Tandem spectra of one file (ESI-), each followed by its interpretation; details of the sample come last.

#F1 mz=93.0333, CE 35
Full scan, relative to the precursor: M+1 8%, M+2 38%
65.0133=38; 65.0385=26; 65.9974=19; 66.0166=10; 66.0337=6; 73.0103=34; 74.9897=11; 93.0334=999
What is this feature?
Precursor loses CO to 65.0385. Small ions: 65.0385 C5H5-. No formula scored well. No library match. Retention time: 6.5 min.

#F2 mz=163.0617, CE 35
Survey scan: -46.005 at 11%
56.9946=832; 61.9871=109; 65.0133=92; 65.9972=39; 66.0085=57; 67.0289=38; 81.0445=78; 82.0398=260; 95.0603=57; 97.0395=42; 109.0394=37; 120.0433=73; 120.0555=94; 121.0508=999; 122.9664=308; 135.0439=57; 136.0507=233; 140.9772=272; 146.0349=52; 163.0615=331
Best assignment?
Precursor loses C2H2O to 121.0508. Small ions: 121.0508 C5H5N4-, 120.0555 C6H6N3-, 95.0603 C5H7N2-, 82.0398 C3H4N3-, 81.0445 C4H5N2-. No formula scored well. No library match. Retention time: 6.5 min.

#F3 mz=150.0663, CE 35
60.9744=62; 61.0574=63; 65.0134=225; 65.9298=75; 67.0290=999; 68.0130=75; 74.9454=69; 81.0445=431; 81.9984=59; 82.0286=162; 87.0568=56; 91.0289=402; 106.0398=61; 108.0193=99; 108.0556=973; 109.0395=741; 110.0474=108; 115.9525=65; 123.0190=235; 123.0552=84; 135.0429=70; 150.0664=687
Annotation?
Precursor loses C2H2O to 108.0556. Small ions: 123.0552 C6H7N2O-, 109.0395 C5H5N2O-, 108.0556 C5H6N3-, 108.0193 C4H2N3O-, 106.0398 C5H4N3-, 91.0289 C5H3N2-, 82.0286 C4H4NO-, 81.0445 C4H5N2-, 68.0130 C3H2NO-, 67.0290 C3H3N2-. No formula scored well. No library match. Retention time: 6.5 min.

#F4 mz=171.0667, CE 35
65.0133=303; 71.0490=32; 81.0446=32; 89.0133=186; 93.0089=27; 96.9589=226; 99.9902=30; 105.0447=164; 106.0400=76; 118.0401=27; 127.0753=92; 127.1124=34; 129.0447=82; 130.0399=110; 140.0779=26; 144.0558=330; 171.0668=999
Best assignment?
Precursor loses CO2 to 127.0753. Small ions: 130.0399 C7H4N3-, 129.0447 C8H5N2-, 127.0753 C7H11O2-, 118.0401 C6H4N3-, 81.0446 C4H5N2-, 71.0490 C4H7O-. No formula scored well. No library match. Retention time: 6.6 min.

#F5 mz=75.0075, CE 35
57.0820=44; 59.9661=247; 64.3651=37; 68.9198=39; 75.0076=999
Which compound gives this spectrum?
Likely inorganic or metal-containing ion. Confidence 0.80. Retention time: 6.6 min.

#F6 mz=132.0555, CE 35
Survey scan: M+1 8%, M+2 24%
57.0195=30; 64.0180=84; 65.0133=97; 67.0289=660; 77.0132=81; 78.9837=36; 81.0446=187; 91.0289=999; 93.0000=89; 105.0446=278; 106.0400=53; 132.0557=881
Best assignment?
Precursor loses HCN to 105.0446. Small ions: 106.0400 C5H4N3-, 105.0446 C6H5N2-, 91.0289 C5H3N2-, 64.0180 C4H2N-. No formula scored well. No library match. Retention time: 6.6 min.

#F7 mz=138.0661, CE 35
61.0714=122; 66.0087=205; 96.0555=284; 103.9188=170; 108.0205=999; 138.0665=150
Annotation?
Precursor loses C2H2O to 96.0555. Small ions: 96.0555 C4H6N3-. No formula scored well. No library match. Retention time: 6.7 min.

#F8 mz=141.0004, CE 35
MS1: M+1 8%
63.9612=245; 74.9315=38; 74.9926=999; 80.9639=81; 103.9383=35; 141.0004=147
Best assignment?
Likely inorganic or metal-containing ion. A better scan would help confirm this. Confidence 0.78. Retention time: 6.7 min.

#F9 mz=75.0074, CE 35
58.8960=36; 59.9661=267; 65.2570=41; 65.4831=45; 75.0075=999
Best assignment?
Likely inorganic or metal-containing ion. A better scan would help confirm this. Confidence 0.78. Retention time: 6.8 min.

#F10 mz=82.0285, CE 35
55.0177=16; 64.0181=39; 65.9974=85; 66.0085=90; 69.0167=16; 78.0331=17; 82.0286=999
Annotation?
Precursor loses H2O to 64.0181. Small ions: 64.0181 C4H2N-. No formula scored well. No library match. The spectrum may be mixed. Retention time: 6.8 min.

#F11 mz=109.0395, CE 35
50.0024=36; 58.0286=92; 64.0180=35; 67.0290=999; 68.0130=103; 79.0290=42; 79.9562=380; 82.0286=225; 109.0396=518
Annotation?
Precursor loses HCN to 82.0286, C2H2O to 67.0290. Small ions: 82.0286 C4H4NO-, 68.0130 C3H2NO-, 67.0290 C3H3N2-. No formula scored well. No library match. Retention time: 6.9 min.

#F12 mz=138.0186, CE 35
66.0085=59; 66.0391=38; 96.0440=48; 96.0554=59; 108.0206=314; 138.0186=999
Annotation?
No formula scored well. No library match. Retention time: 6.9 min.

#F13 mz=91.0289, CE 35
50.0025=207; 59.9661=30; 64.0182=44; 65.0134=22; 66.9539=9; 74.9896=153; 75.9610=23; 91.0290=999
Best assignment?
Small ions: 64.0182 C4H2N-. No formula scored well. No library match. The spectrum may be mixed. Retention time: 6.9 min.

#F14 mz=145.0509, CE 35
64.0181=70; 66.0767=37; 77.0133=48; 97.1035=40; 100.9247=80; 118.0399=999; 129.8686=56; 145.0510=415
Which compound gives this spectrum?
Precursor loses HCN to 118.0399. Small ions: 118.0399 C6H4N3-, 64.0181 C4H2N-. No formula scored well. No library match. Retention time: 6.9 min.

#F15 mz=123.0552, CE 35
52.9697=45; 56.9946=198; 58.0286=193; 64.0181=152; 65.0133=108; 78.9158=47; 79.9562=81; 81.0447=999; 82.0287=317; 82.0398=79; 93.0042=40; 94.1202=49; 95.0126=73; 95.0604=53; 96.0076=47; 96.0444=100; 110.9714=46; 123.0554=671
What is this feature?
Precursor loses C2H2O to 81.0447. Small ions: 96.0444 C5H6NO-, 95.0604 C5H7N2-, 82.0398 C3H4N3-, 82.0287 C4H4NO-, 81.0447 C4H5N2-, 64.0181 C4H2N-. No formula scored well. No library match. The spectrum may be mixed. Retention time: 7.0 min.

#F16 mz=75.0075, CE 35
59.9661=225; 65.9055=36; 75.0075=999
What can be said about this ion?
Likely inorganic or metal-containing ion. A better scan would help confirm this. Confidence 0.78. Retention time: 7.0 min.

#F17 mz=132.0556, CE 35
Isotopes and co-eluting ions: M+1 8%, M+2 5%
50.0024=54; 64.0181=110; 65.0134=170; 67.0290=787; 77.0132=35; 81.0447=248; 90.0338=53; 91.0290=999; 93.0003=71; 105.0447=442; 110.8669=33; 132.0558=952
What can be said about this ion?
Precursor loses HCN to 105.0447. Small ions: 105.0447 C6H5N2-, 91.0290 C5H3N2-, 90.0338 C6H4N-, 64.0181 C4H2N-. No formula scored well. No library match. Retention time: 7.0 min.

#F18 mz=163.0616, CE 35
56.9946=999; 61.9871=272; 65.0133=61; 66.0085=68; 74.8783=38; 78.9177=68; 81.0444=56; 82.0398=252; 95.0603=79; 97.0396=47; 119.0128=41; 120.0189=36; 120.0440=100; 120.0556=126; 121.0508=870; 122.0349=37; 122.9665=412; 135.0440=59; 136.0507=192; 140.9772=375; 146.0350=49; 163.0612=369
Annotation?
Precursor loses C2H2O to 121.0508, HNCO to 120.0556. Small ions: 121.0508 C5H5N4-, 120.0556 C6H6N3-, 95.0603 C5H7N2-, 82.0398 C3H4N3-, 81.0444 C4H5N2-. No formula scored well. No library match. Retention time: 7.0 min.

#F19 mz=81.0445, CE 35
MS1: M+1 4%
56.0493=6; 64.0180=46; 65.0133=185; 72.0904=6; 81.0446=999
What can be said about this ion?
Precursor loses NH3 to 64.0180. Small ions: 64.0180 C4H2N-. No formula scored well. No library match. Retention time: 7.0 min.

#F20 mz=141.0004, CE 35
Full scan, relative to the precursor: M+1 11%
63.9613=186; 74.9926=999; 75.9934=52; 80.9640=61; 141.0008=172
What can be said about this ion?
Likely inorganic or metal-containing ion. A better scan would help confirm this. Confidence 0.78. Retention time: 7.1 min.

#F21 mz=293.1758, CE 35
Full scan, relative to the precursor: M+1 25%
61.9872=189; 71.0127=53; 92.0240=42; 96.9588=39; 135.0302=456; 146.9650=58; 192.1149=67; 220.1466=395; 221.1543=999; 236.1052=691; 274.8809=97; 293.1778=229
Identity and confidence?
The ion is C17H25O4-. A better scan would help confirm this. Retention time: 7.1 min.

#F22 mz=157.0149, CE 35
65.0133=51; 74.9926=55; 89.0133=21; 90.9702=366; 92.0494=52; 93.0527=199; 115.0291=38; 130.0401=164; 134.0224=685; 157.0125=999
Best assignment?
Small ions: 92.0494 C6H6N-. No formula scored well. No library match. The spectrum may be mixed. Retention time: 7.2 min.

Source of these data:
Acquired on: Q Exactive
Preparation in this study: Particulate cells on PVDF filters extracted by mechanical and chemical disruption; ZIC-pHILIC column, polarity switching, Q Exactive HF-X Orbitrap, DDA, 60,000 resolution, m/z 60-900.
Method: HILIC negative mode DDA
Material: standard mix of compounds in water
Run type: standard
This injection: chromatography: HILIC; SeQuant ZIC- pHILIC (150 x 2.1mm,5um); sample source: Standards
Title: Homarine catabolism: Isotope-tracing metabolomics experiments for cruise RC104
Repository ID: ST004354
